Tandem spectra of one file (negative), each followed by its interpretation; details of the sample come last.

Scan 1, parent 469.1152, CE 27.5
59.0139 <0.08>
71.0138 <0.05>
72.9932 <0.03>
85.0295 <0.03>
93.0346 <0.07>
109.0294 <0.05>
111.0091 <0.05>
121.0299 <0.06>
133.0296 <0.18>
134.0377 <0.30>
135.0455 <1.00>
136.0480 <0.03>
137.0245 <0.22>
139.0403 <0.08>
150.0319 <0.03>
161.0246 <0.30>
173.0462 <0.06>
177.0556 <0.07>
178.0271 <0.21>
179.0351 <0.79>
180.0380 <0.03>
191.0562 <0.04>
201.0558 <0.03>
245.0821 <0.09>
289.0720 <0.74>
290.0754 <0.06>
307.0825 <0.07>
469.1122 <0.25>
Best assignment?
Low-mass fragments fit 173.0462 C7H9O5-, 139.0403 C7H7O3-, 109.0294 C6H5O2-, 93.0346 C6H5O-, 59.0139 C2H3O2-. Tentative formulas, best first: C24H21O10-, score 0.42; C25H17N4O6-, score 0.21. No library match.

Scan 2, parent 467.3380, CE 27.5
57.0344 <0.01>
59.0138 <0.03>
68.9982 <0.04>
70.9608 <0.01>
70.9642 <0.02>
83.0502 <0.05> = C5H7O-
85.0297 <0.04>
95.0505 <0.02>
97.0294 <0.01>
99.0453 <1.00> = C5H7O2-
100.0490 <0.01>
111.0449 <0.02>
111.0819 <0.02>
113.0247 <0.01>
115.0042 <0.01>
125.0246 <0.04>
127.0403 <0.01>
137.0611 <0.02>
141.0194 <0.02>
143.0351 <0.55> = C6H7O4-
157.0507 <0.01>
183.0298 <0.04> = C8H7O5-
201.0402 <0.04> = C8H9O6-
341.3056 <0.03>
363.3285 <0.09> = C24H43O2-
405.3359 <0.02>
423.3896 <0.02>
449.3636 <0.02>
Identity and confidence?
C27H47O6-; most likely C27H48O6 as [M-H]-. No structure assigned. Estimated probability 0.84.

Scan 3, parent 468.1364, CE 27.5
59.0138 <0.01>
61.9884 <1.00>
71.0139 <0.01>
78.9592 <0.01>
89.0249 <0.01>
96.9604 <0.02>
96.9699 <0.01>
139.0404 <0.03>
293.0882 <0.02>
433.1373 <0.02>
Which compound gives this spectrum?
Tentative formulas, best first: C21H27ClN3O5S-, score 0.31. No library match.

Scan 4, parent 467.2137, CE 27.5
59.0139 <0.89> = C2H3O2-
71.0138 <0.28> = C3H3O2-
73.0296 <0.23> = C3H5O2-
85.0296 <0.21> = C4H5O2-
87.0088 <0.14> = C3H3O3-
89.0246 <0.27> = C3H5O3-
93.0347 <0.38> = C6H5O-
101.0245 <0.40> = C4H5O3-
103.0401 <0.15> = C4H7O3-
109.0298 <0.16> = C6H5O2-
119.0355 <0.10> = C4H7O4-
131.0350 <0.07> = C5H7O4-
134.0376 <0.40> = C8H6O2-•
135.0453 <0.09> = C8H7O2-
136.0168 <0.17> = C7H4O3-•
137.0246 <0.15> = C7H5O3-
143.0347 <0.12> = C6H7O4-
163.0614 <0.61> = C6H11O5-
173.0455 <0.49> = C7H9O5-
178.0273 <0.09>
191.0563 <1.00> = C7H11O6-
205.0716 <0.21> = C8H13O6-
231.1036 <0.09> = C14H15O3-
257.0810 <0.11>
275.0923 <0.12>
293.1035 <0.59>
407.1934 <0.25> = C18H31O10- (C2H4O2 lost)
449.1451 <0.15>
Identity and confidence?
Best ion formula, uncertain: C20H35O12-. Estimated probability 0.78.

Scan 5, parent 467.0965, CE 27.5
59.0139 <0.02>
61.9884 <0.02>
71.0140 <0.02>
78.9592 <0.01>
89.0244 <0.01>
96.9601 <0.02>
137.0246 <1.00> = C7H5O3-
138.0278 <0.02>
191.0568 <0.02>
223.0610 <0.02>
431.1192 <0.08> = C18H23O12- (HCl lost)
432.1235 <0.01>
What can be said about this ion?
Best ion formula, uncertain: C18H24ClO12-. Estimated probability 0.80.
Possible structures for C18H24O12 [M+Cl]- (probability): Apiosylglucosyl 4-hydroxybenzoate, O=C(OC1OC(COC2OCC(O)(CO)C2O)C(O)C(O)C1O)c1ccc(O)cc1, p=0.11; O=C(O)c1ccc(OC2OC(COC3OCC(O)(CO)C3O)C(O)C(O)C2O)cc1, p=0.04; Bretschneideroside b, O=Cc1ccc(OC2OC(COC3OCC(O)(CO)C3O)C(O)C(O)C2O)c(O)c1, p=0.04; something else, p=0.81

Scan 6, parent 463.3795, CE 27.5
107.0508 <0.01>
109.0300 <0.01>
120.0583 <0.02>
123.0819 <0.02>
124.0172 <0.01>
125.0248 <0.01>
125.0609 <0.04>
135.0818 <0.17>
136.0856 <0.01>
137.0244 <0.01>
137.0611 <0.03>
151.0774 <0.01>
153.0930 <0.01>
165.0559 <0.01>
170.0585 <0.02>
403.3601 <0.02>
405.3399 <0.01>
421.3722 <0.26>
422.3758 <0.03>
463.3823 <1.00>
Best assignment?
The ion is C29H51O4-.

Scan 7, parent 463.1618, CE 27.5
59.0139 <0.50> = C2H3O2-
71.0139 <0.30> = C3H3O2-
72.9932 <0.03>
73.0295 <0.10> = C3H5O2-
83.0140 <0.06> = C4H3O2-
85.0296 <0.15> = C4H5O2-
89.0246 <0.07> = C3H5O3-
99.0088 <0.04> = C4H3O3-
101.0245 <0.21> = C4H5O3-
108.0218 <0.13> = C6H4O2-•
113.0246 <0.10> = C5H5O3-
125.0245 <0.03>
131.0351 <0.05> = C5H7O4-
134.0376 <0.78> = C8H6O2-•
136.0168 <0.34> = C7H4O3-•
149.0249 <0.08> = C8H5O3-
149.0611 <0.63> = C9H9O2-
150.0326 <0.10> = C8H6O3-•
151.0403 <1.00> = C8H7O3-
152.0432 <0.04>
161.0459 <0.06> = C6H9O5-
165.0559 <0.52> = C9H9O3-
215.0558 <0.04> = C9H11O6-
301.1083 <0.62> = C17H17O5-
302.1120 <0.06>
309.1891 <0.06>
382.2179 <0.35>
382.7203 <0.09>
Best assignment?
C23H27O10-; most likely C23H28O10 as [M-H]-. No structure assigned. Estimated probability 0.90.

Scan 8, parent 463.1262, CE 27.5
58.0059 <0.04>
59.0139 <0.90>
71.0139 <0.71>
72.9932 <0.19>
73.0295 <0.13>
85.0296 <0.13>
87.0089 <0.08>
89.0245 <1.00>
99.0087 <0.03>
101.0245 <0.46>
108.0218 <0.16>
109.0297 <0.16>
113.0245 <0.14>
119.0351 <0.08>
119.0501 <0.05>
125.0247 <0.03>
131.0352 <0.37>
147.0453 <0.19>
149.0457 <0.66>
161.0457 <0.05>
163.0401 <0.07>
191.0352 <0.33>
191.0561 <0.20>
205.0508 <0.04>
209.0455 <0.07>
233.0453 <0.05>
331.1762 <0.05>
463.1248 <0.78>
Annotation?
Low-mass fragments fit 161.0457 C6H9O5-, 149.0457 C5H9O5-, 131.0352 C5H7O4-, 119.0501 C8H7O-, 119.0351 C4H7O4-, 113.0245 C5H5O3-, 109.0297 C6H5O2-, 101.0245 C4H5O3-, 89.0245 C3H5O3-, 87.0089 C3H3O3-, 85.0296 C4H5O2-, 73.0295 C3H5O2-, 72.9932 C2HO3-, 71.0139 C3H3O2-, 59.0139 C2H3O2-. No confident formula. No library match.

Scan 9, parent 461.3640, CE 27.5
59.0140 <0.01> = C2H3O2-
97.0662 <0.01> = C6H9O-
125.0975 <0.01> = C8H13O-
219.1763 <0.01> = C15H23O-
267.1984 <0.01>
397.3479 <0.04> = C28H45O- (CH2O2 + H2O lost)
398.3518 <0.01>
417.3397 <0.01>
419.3177 <0.01> = C26H43O4- (C3H6 lost)
443.3600 <0.01>
461.3656 <1.00> = C29H49O4- precursor
Annotation?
C29H49O4-; most likely C29H50O4 as [M-H]-. No structure assigned. Estimated probability 0.85.
Possible structures for C29H50O4 [M-H]- (probability): CC(C)C(C)C(C)CC(C)(O)C1=CCC2C3CC(O)C4(O)CC(O)CCC4(C)C3CCC12C, p=0.22; CC(CCC(=O)O)C1CCC2C3C(CCC12C)C1(C)CCC(O)CC1C(C(C)(C)C)C3(C)O, p=0.07; CCCCCC1(O)CC2CC(O)CCC2(C)C2CCC3(C)C(C(C)CCC(=O)O)CCC3C21, p=0.05; CC(CC(C)C(C)C(C)C)=C1CC(O)C2C3CC(O)C4(O)CC(O)CCC4(C)C3CCC12C, p=0.04; something else, p=0.62

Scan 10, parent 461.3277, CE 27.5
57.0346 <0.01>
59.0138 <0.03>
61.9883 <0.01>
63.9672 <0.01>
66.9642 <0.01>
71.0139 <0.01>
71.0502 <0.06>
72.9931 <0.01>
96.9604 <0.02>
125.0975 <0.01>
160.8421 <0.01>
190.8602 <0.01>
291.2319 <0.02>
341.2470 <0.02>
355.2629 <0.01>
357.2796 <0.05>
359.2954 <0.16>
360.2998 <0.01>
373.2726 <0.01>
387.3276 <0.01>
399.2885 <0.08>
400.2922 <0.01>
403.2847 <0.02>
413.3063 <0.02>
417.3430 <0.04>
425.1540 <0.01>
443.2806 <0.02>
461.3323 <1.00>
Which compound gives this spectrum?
Low-mass fragments fit 125.0975 C8H13O-, 71.0502 C4H7O-, 71.0139 C3H3O2-, 59.0138 C2H3O2-, 57.0346 C3H5O-. No confident formula. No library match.

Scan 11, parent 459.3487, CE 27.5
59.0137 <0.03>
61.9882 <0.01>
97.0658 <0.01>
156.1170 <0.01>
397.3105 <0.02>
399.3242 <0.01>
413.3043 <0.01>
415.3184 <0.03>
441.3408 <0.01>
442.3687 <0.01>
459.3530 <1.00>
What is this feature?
Low-mass fragments fit 97.0658 C6H9O-, 59.0137 C2H3O2-. No confident formula. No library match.

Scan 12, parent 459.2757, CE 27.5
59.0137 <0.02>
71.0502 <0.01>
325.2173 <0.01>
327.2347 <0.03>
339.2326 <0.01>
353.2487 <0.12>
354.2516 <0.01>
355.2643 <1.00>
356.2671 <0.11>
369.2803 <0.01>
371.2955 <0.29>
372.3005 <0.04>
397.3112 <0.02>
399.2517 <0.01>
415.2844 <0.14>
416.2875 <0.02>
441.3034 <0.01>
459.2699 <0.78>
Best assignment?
Tentative formulas, best first: C27H39O6-, score 0.80. If right, neutral C27H40O6, [M-H]-. If C27H39O6-: main product ions: 371.2955 C25H39O2-, 355.2643 C24H35O2-, 353.2487 C24H33O2-. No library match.

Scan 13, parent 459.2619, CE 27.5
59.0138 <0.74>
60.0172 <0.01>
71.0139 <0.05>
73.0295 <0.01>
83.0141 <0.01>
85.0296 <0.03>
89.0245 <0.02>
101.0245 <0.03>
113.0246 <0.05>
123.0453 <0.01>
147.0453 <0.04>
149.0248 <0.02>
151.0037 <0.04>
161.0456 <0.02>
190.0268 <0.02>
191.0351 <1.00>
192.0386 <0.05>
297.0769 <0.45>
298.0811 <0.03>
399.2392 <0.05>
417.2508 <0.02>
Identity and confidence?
Low-mass fragments fit 113.0246 C5H5O3-, 71.0139 C3H3O2-, 59.0138 C2H3O2-. No confident formula. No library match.

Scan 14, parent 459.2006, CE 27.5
59.0139 <1.00> = C2H3O2-
71.0138 <0.20> = C3H3O2-
73.0295 <0.11> = C3H5O2-
73.8914 <0.04>
83.0137 <0.05> = C4H3O2-
85.0296 <0.07> = C4H5O2-
85.9691 <0.03>
89.0246 <0.09> = C3H5O3-
101.0244 <0.16> = C4H5O3-
113.0245 <0.12> = C5H5O3-
122.0378 <0.05>
128.9211 <0.03>
161.0455 <0.06> = C6H9O5-
191.0556 <0.04> = C7H11O6-
220.7961 <0.03>
291.1812 <0.05> = C14H27O6-
399.2386 <0.05>
417.2508 <0.07>
423.2214 <0.19>
459.2023 <0.21> = C19H36ClO10- precursor
Annotation?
Tentatively CCCCCCCCOC1OC(COC2OCC(O)C(O)C2O)C(O)C(O)C1O or a related isomer (C19H36O10, [M+Cl]-). Likely class: Fatty Acyls. Estimated probability 0.57.
Possible structures for C19H36O10 [M+Cl]- (probability): CCCCCCCCOC1OC(COC2OCC(O)C(O)C2O)C(O)C(O)C1O, p=0.06; CCCCCCCCOC1OC(CO)C(O)C(O)C1OC1OCC(O)C(O)C1O, p=0.06; CCCCCCCCOC1OC(COC2OC(CO)C(O)C2O)C(O)C(O)C1O, p=0.04; CCCCCCCCOC1OC(C(CO)OC2OC(CO)C(O)C2O)C(O)C1O, p=0.04; something else, p=0.80

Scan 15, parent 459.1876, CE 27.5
59.0139 <0.40> = C2H3O2-
71.0138 <0.27> = C3H3O2-
73.0295 <0.10> = C3H5O2-
83.0139 <0.06> = C4H3O2-
85.0296 <0.15> = C4H5O2-
87.0089 <0.08> = C3H3O3-
89.0245 <0.28> = C3H5O3-
93.0346 <0.05> = C6H5O-
99.0090 <0.05> = C4H3O3-
101.0245 <0.20> = C4H5O3-
109.0294 <0.05> = C6H5O2-
109.0660 <0.04> = C7H9O-
113.0244 <0.07> = C5H5O3-
119.0506 <0.04> = C8H7O-
121.0295 <0.04>
133.0508 <0.44> = C5H9O4-
135.0454 <0.09> = C8H7O2-
137.0610 <0.30> = C8H9O2-
165.0922 <0.49> = C10H13O2-
173.0457 <0.06> = C7H9O5-
181.0508 <0.95> = C9H9O4-
182.0538 <0.04>
191.0562 <0.11> = C7H11O6-
325.0920 <0.10>
327.1450 <0.35> = C16H23O7-
343.1031 <0.33>
415.1212 <0.06>
459.1878 <1.00> = C21H31O11- precursor
Best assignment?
Tentatively CC(CCc1ccc(O)cc1)OC1OC(COC2OCC(O)C(O)C2O)C(O)C(O)C1O or a related isomer (C21H32O11, [M-H]-). Estimated probability 0.51.
Possible structures for C21H32O11 [M-H]- (probability): CC(CCc1ccc(O)cc1)OC1OC(COC2OCC(O)(CO)C2O)C(O)C(O)C1O, p=0.22; CC(CCc1ccc(O)cc1)OC1OC(COC2OCC(O)C(O)C2O)C(O)C(O)C1O, p=0.11; CC(CCc1ccc(O)cc1)OC1OC(COC2OC(CO)C(O)C2O)C(O)C(O)C1O, p=0.04; something else, p=0.63

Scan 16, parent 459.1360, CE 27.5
57.0345 <0.01>
59.0139 <0.03>
71.0139 <0.03>
73.0295 <0.42> = C3H5O2-
78.9591 <0.05>
85.0297 <0.01>
88.9880 <0.01>
89.0246 <0.04>
96.9601 <0.03>
96.9696 <0.05>
99.0088 <0.06> = C4H3O3-
99.8567 <0.01>
99.9257 <0.01>
101.0246 <0.02>
113.0246 <0.01>
116.9287 <0.11>
117.0195 <1.00> = C4H5O4-
118.0228 <0.02>
135.0454 <0.01>
161.0462 <0.01>
179.0555 <0.01>
234.2529 <0.01>
323.0991 <0.01>
323.1331 <0.02>
Best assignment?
Best ion formula, uncertain: C16H27O15-. Estimated probability 0.76.

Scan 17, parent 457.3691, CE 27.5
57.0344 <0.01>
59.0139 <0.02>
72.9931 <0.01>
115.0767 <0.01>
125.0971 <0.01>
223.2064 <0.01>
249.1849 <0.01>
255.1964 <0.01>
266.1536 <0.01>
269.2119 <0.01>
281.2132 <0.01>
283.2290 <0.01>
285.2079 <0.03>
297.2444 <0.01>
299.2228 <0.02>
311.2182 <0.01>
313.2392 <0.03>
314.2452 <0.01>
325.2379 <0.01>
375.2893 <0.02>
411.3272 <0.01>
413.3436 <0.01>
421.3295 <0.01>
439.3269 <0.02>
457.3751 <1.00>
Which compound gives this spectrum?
Precursor loses C2H6O to 411.3272. Low-mass fragments fit 125.0971 C8H13O-, 115.0767 C6H11O2-, 72.9931 C2HO3-, 59.0139 C2H3O2-, 57.0344 C3H5O-. No confident formula. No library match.

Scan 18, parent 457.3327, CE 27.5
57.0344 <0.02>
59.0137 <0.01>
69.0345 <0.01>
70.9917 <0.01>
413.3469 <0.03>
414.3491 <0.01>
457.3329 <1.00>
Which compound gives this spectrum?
Low-mass fragments fit 69.0345 C4H5O-, 59.0137 C2H3O2-, 57.0344 C3H5O-. No confident formula. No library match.

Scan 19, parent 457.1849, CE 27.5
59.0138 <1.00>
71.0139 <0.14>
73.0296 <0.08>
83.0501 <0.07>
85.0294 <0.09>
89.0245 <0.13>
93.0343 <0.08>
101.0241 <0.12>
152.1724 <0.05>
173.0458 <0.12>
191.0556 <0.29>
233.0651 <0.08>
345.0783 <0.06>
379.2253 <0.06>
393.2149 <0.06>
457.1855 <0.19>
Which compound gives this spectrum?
Low-mass fragments fit 173.0458 C7H9O5-, 89.0245 C3H5O3-, 85.0294 C4H5O2-, 83.0501 C5H7O-, 73.0296 C3H5O2-, 71.0139 C3H3O2-, 59.0138 C2H3O2-. No confident formula. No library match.

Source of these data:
Species named by the depositors: Ilex latifolia
Acquired on: Q Exactive
Study: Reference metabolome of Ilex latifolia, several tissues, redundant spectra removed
